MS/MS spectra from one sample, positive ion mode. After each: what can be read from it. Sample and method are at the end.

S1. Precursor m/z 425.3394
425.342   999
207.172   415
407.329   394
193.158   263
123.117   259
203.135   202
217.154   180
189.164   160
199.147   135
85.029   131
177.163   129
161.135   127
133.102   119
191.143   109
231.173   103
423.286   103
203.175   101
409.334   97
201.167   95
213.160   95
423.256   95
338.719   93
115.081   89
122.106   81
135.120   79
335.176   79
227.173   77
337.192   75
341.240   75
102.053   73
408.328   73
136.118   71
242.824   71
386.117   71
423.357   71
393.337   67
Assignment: Tentative composition C29H45O2+. Retention 498 s.

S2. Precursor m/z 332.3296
332.330   999 = precursor
240.267   283 = C16H34N+
91.054   167 = C7H7+
299.185   48
239.232   47
298.178   30
313.275   27
240.170   25
296.702   25
310.147   21
311.186   20
175.042   18
297.181   18
330.342   17
135.868   17
283.099   17
217.140   16
241.271   16
284.017   16
275.148   15
321.156   15
111.115   15
202.131   15
237.051   15
241.196   15
200.110   14
312.302   14
309.087   14
149.014   13
308.179   13
309.674   13
240.140   13
267.158   13
299.685   13
245.088   12
310.192   12
Assignment: [M]+ of C23H42N; a weak lead is Benzyl-dimethyl-tetradecylammonium, CCCCCCCCCCCCCC[N+](C)(C)Cc1ccccc1 or something close to it. Class: Benzene and substituted derivatives. (p = 0.58). Retention 498 s.
Ranked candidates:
  Benzyl-dimethyl-tetradecylammonium, CCCCCCCCCCCCCC[N+](C)(C)Cc1ccccc1 as [M]+ 0.58
  N-benzylhexadecan-1-amine, CCCCCCCCCCCCCCCCNCc1ccccc1 as [M+H]+ 0.08
  Piptamine(antibiotic), CCCCCCCCCCCCCCCN(C)Cc1ccccc1 as [M+H]+ 0.06
  not listed 0.28

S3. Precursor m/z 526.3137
341.303   999 = C21H41O3+
184.072   619 = C5H15NO4P+
526.315   428 = precursor
524.367   425
106.050   283 = C3H8NO3+
421.271   274 = C21H42O6P+
508.302   228 = C24H47NO8P+
342.308   193
88.039   172 = C3H6NO2+
354.296   110
260.049   70
509.310   65
155.008   55
185.075   52
343.312   46
267.271   30
422.273   30
124.999   30
Assignment: Likely the lipid LPS 18:0 (C24H48NO9P, [M+H]+). (p = 0.76). Retention 500 s.

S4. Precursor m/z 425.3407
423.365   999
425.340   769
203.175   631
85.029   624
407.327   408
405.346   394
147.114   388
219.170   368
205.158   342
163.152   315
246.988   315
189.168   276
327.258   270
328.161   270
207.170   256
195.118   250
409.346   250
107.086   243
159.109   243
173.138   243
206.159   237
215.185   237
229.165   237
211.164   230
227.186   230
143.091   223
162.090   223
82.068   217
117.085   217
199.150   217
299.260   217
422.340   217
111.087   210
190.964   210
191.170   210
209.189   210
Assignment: Tentative composition C29H45O2+. Much of the strong signal is not assigned to this ion. Retention 502 s.

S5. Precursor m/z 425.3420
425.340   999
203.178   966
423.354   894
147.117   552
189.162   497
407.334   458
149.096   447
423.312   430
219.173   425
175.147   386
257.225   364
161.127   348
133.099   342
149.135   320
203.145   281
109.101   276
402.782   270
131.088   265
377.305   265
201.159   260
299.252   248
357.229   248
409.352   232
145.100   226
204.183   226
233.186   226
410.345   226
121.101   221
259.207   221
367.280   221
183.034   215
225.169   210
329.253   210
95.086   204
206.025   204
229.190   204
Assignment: Tentative composition C29H45O2+. Retention 503 s.

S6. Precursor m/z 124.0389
124.039   999 = precursor
82.031   108
84.045   65
78.033   48 = C5H4N+
Assignment: Likely formula C6H5NO2 ([M+H]+, ion C6H6NO2+). (p = 0.95). Retention 504 s.
Ranked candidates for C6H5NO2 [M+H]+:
  Picolinic acid, O=C(O)c1ccccn1 0.48
  3,3a-dihydrofuro[3,2-b]pyrrol-2-one, O=C1CC2N=CC=C2O1 0.06
  not listed 0.46

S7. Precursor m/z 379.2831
361.272   999 = C23H37O3+
123.044   593 = C7H7O2+
379.282   430 = precursor
377.260   173
333.276   160 = C22H37O2+
362.268   144
118.868   97
344.218   91
149.096   79 = C10H13O+
151.073   75
257.073   71
94.070   69
364.279   69
140.109   65
281.130   65
362.223   65
124.047   63
163.069   63
111.082   57 = C7H11O+
125.097   55 = C8H13O+
191.184   55
271.102   55
331.229   55 = C21H31O3+
141.089   53
173.090   53
274.107   53
353.175   53
263.198   51 = C17H27O2+
343.238   51
361.165   51
133.104   47
177.000   47
190.962   47
99.010   45
137.058   45 = C8H9O2+
349.202   45
Assignment: Tentative composition C23H39O4+. (p = 0.83). Retention 506 s.

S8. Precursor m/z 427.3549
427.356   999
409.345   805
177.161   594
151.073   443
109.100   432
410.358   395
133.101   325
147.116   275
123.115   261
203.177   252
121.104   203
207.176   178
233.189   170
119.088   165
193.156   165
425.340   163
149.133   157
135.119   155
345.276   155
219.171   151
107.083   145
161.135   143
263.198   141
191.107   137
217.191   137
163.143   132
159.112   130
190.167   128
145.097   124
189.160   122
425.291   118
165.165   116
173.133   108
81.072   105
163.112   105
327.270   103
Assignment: Tentative composition C29H47O2+. Retention 507 s.

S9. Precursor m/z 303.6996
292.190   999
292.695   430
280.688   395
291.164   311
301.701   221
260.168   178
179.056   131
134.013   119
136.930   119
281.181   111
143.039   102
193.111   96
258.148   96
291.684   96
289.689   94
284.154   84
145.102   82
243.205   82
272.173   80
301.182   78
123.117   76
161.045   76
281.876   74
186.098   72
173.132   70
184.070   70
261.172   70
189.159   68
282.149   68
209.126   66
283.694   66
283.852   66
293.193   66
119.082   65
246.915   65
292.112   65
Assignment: Unassigned. Retention 507 s.

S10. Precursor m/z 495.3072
155.010   999 = C3H8O5P+
495.307   598 = precursor
229.046   514 = C6H14O7P+
173.018   283
98.983   118 = H4O4P+
95.086   106 = C7H11+
247.057   96 = C6H16O8P+
81.072   92
421.272   67 = C21H42O6P+
83.087   59
339.287   50 = C21H39O3+
140.064   47
245.045   42
493.318   40
230.047   39
121.097   38
123.114   38
174.024   36
104.108   33
327.281   33
323.302   31
147.118   30
156.014   30
375.234   30
Assignment: Likely formula C24H47O8P ([M+H]+, ion C24H48O8P+). Class: Glycerophospholipids. (p = 0.92). Retention 508 s.

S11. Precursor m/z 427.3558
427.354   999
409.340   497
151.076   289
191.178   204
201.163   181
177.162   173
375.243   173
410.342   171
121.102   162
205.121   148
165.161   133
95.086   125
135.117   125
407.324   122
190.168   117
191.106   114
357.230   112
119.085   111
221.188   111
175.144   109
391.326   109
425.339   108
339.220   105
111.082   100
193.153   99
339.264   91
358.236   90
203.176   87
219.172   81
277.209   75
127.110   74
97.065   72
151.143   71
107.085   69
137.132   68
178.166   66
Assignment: Tentative composition C29H47O2+. Retention 508 s.

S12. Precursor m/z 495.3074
155.010   999 = C3H8O5P+
229.045   687 = C6H14O7P+
495.306   618 = precursor
173.019   374 = C3H10O6P+
247.055   192
98.984   171 = H4O4P+
81.073   70
327.289   64 = C20H39O3+
95.084   61 = C7H11+
249.265   59
229.016   48
323.295   47 = C21H39O2+
339.292   47 = C21H39O3+
111.119   42
493.296   42
109.097   41
211.038   40
230.041   39
493.323   39
Assignment: Likely the lipid LPG O-18:2 (C24H47O8P, [M+H]+). (p = 0.73). Retention 509 s.

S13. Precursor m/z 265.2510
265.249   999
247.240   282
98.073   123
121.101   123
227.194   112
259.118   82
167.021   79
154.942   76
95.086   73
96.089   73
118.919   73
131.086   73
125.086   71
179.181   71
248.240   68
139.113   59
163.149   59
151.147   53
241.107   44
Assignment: The ion is C18H33O+. This scan alone may not settle the call. Retention 509 s.

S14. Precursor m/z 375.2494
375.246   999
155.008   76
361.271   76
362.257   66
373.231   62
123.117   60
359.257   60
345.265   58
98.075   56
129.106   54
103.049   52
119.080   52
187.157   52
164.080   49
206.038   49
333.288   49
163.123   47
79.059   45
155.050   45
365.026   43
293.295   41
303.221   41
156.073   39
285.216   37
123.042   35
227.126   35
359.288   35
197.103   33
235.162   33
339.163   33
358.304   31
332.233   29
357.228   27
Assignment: Tentative composition C21H36NaO4+. This scan alone may not settle the call. Retention 509 s.

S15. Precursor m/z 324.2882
324.288   999 = precursor
283.257   96
307.262   65 = C20H35O2+
306.280   58 = C20H36NO+
95.087   57 = C7H11+
81.070   52 = C6H9+
284.267   44
109.102   43 = C8H13+
263.236   41 = C18H31O+
83.088   38
292.195   38
163.148   35 = C12H19+
245.224   35 = C18H29+
247.240   34 = C18H31+
177.157   34
135.113   31
308.269   29
133.100   27 = C10H13+
121.101   26 = C9H13+
153.125   25
283.194   24
119.086   22 = C9H11+
181.158   21 = C12H21O+
97.101   20 = C7H13+
322.329   19
184.074   18
165.164   18 = C12H21+
195.172   17
292.696   17
322.179   17
88.043   16
268.231   16
215.123   16
150.133   16
200.165   15 = C11H22NO2+
213.184   15 = C13H25O2+
Assignment: Tentative composition C20H38NO2+. (p = 0.86). Retention 510 s.

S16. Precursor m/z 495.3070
155.009   999 = C3H8O5P+
495.307   636 = precursor
229.045   527 = C6H14O7P+
173.018   309
247.055   171
98.984   97 = H4O4P+
493.314   93
123.116   58 = C9H15+
421.271   50 = C21H42O6P+
245.045   48
323.292   48 = C21H39O2+
95.088   43
149.131   30
157.013   30
305.284   30
Assignment: Likely the lipid LPG O-18:2 (C24H47O8P, [M+H]+). (p = 0.73). Retention 511 s.

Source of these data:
Species: Mus musculus
MS platform: maXis
Preparation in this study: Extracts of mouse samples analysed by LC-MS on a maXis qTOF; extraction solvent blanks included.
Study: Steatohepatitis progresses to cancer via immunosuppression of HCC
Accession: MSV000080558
